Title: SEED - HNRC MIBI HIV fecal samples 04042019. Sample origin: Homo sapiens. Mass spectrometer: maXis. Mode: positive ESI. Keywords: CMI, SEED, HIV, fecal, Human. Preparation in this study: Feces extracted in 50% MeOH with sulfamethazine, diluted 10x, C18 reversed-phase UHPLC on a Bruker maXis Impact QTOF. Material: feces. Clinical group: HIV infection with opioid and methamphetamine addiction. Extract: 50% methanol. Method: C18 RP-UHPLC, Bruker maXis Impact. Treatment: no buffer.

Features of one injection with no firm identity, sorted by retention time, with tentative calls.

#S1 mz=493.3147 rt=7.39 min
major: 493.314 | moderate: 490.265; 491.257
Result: Ion formula C26H46NaO7+; adduct and structure open. This ion alone may not settle the call.

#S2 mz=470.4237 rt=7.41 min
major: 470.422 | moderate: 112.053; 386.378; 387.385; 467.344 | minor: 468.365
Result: Tentative composition C28H56NO4+. This scan alone may not settle the call.

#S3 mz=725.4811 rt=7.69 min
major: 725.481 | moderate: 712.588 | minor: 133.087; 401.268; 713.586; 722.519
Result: Tentative composition C38H70NaO11+. This ion alone may not settle the call.

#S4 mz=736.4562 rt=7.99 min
major: 165.093 [C10H13O2+]; 179.051; 308.093 | moderate: 162.024 [C5H8NO3S+]; 233.062; 291.069; 309.094; 377.270; 378.275; 379.271 | minor: 76.023; 89.061; 130.051; 144.015; 166.095; 180.051; 181.047; 245.060; 310.090; 325.211; 404.287; 429.382
Result: Ion C39H66N3O8S+, likely [M+H]+ of C39H65N3O8S; structure open.

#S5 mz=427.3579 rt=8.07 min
major: 165.092 [C10H13O2+] | moderate: 90.977; 137.098 [C9H13O+]; 147.120; 149.099; 166.094; 175.116; 175.152; 177.092 [C11H13O2+]; 189.164; 191.110 [C12H15O2+]; 203.109 [C13H15O2+]; 203.145 [C14H19O+]; 203.184; 205.122; 231.145 | minor: 107.085 [C8H11+]; 121.100; 123.118 [C9H15+]; 173.094; 189.090; 219.134
Result: Ion C29H47O2+, likely [M+H]+ of C29H46O2; structure open. This scan alone may not settle the call.
Candidates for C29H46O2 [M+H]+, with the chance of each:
  CC(C)=CCCC(C)=CCCC(C)CCCC1(C)CCc2c(C)c(O)c(C)c(C)c2O1 0.30
  CC(C)=CCCC(C)=CCCC(C)=CCCC(C)CCc1c(C)c(O)c(C)c(C)c1O 0.05
  none of these 0.65

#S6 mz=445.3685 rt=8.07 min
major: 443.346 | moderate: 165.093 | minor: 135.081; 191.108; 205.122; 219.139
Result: Ion C29H49O3+, likely [M+H]+ of C29H48O3; structure open. Some main peaks are unassigned, so the spectrum may be mixed.

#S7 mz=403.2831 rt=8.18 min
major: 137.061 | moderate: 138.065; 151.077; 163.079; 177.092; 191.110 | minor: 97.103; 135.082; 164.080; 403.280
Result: Formula candidates: C20H39N2O6+, score 0.26.

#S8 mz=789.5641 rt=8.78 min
major: 789.564 [C48H78NaO7+ precursor] | minor: 397.273 [C24H38NaO3+]; 398.279; 415.284 [C24H40NaO4+]; 416.287; 787.547
Result: [M+Na]+ of C48H78O7; probably CC(CCC(=O)O)C1CCC2C3C(O)CC4CC(OC(=O)CCC(C)C5CCC6C7CCC8CC(O)CCC8(C)C7CC(O)C56C)CCC4(C)C3CCC12C or a near isomer. Class: Steroids and steroid derivatives.
Candidates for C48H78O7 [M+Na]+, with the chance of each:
  CC(CCC(=O)O)C1CCC2C3C(O)CC4CC(OC(=O)CCC(C)C5CCC6C7CCC8CC(O)CCC8(C)C7CC(O)C56C)CCC4(C)C3CCC12C 0.18
  CC(CCC(=O)OC1CCC2(C)C(CCC3C2CC(O)C2(C)C(C(C)CCC(=O)O)CCC32)C1)C1CCC2C3CCC4CC(O)CCC4(C)C3CC(O)C12C 0.10
  CC(CCC(=O)OC1CCC2(C)C(C1)CC(O)C1C2CCC2(C)C(C(C)CCC(=O)O)CCC12)C1CCC2C3C(O)CC4CC(O)CCC4(C)C3CCC12C 0.07
  CC(CCC(=O)OC1CC2CC(O)CCC2(C)C2CCC3(C)C(C(C)CCC(=O)O)CCC3C12)C1CCC2C3C(O)CC4CC(O)CCC4(C)C3CCC12C 0.04
  CC(CCC(=O)OC1CCC2(C)C(CCC3C2CC(O)C2(C)C(C(C)CCC(=O)O)CCC32)C1)C1CCC2C3C(O)CC4CC(O)CCC4(C)C3CCC12C 0.03
  none of these 0.58

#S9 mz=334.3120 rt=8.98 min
major: 334.312 [C22H40NO+ precursor] | moderate: 98.062 [C5H8NO+] | minor: 72.083; 81.032; 81.072; 95.052; 95.088; 99.063; 107.084; 123.082 [C8H11O+]; 124.078 [C7H10NO+]; 126.092 [C7H12NO+]; 133.104 [C10H13+]; 138.091 [C8H12NO+ (loss of C14H28)]; 139.101; 165.115; 263.238 [C18H31O+ (loss of C4H9N)]; 264.242; 266.280; 280.303 [C19H38N+ (loss of C3H2O)]; 282.277; 306.317 [C21H40N+ (loss of CO)]
Result: Tentative composition C22H40NO+.

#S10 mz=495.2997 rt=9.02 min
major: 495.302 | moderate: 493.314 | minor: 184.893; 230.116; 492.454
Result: Tentative composition C33H39N2O2+. This scan alone may not settle the call.

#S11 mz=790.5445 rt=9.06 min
major: 790.544 [C45H77NO8P+ precursor] | minor: 164.919; 255.213 [C19H27+]; 264.843; 357.277; 360.324; 361.324; 455.348; 788.656
Result: Tentative composition C45H77NO8P+. This scan alone may not settle the call.

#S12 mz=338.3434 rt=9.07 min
major: 69.071 [C5H9+]; 83.087 [C6H11+]; 93.071 [C7H9+]; 95.087 [C7H11+]; 97.066 [C6H9O+]; 97.103 [C7H13+]; 100.077 [C5H10NO+]; 107.087 [C8H11+]; 109.102 [C8H13+]; 111.082 [C7H11O+]; 111.118 [C8H15+]; 114.092 [C6H12NO+]; 121.103 [C9H13+]; 125.098 [C8H13O+]; 128.108 [C7H14NO+]; 135.118 [C10H15+]; 139.113 [C9H15O+ (loss of C13H29N)]; 149.134 [C11H17+ (loss of C11H27NO)]; 163.149 [C12H19+ (loss of C10H25NO)]; 321.317 [C22H41O+ (loss of NH3)]; 338.344 [C22H44NO+ precursor] | moderate: 303.307 [C22H39+ (loss of H2O + NH3)]
Result: Ion C22H44NO+, likely [M+H]+ of C22H43NO; structure open.

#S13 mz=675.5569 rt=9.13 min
major: 357.280 [C24H37O2+]; 358.285; 536.504; 538.519 | moderate: 147.118 [C11H15+]; 149.134 [C11H17+]; 161.134 [C12H17+]; 175.150 [C13H19+]; 201.164 [C15H21+]; 215.181 [C16H23+]; 221.155 [C14H21O2+]; 247.171 [C16H23O2+]; 247.242; 261.185 [C17H25O2+]; 275.202 [C18H27O2+]; 339.273 [C24H35O+]; 355.263; 356.266; 537.507; 539.524 | minor: 135.119 [C10H15+]; 163.150 [C12H19+]
Result: Ion C42H75O6+, likely [M+H]+ of C42H74O6; structure open. This scan alone may not settle the call.
Candidates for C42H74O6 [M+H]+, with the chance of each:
  CCCCCCC(O)CCCCCCCCCCC(=O)OC1CCC2(C)C(CCC3C2CC(O)C2(C)C(C(C)CCC(=O)O)CCC32)C1 (in silico) 0.07
  CCCCCCC(O)CCCCCCCCCCC(=O)OC1CCC2(C)C(C1)CC(O)C1C2CCC2(C)C(C(C)CCC(=O)O)CCC12 (in silico) 0.05
  none of these 0.88

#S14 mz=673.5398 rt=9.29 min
major: 309.259 [C23H33+]; 355.265 [C24H35O2+]; 357.280 [C24H37O2+]; 536.505 | moderate: 135.118 [C10H15+]; 149.134 [C11H17+]; 161.135; 163.149 [C12H19+]; 215.181 [C16H23+]; 221.155 [C14H21O2+]; 245.157 [C16H21O2+]; 310.264; 337.255 [C24H33O+]; 338.257; 339.268; 356.267; 358.283; 373.275 [C24H37O3+]; 537.510; 538.518; 652.566; 670.427
Result: Tentative composition C42H73O6+.

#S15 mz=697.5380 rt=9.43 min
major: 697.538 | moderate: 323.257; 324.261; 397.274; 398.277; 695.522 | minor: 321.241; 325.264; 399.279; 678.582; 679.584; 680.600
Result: Formula candidates: C39H73N2O8+, score 0.10.
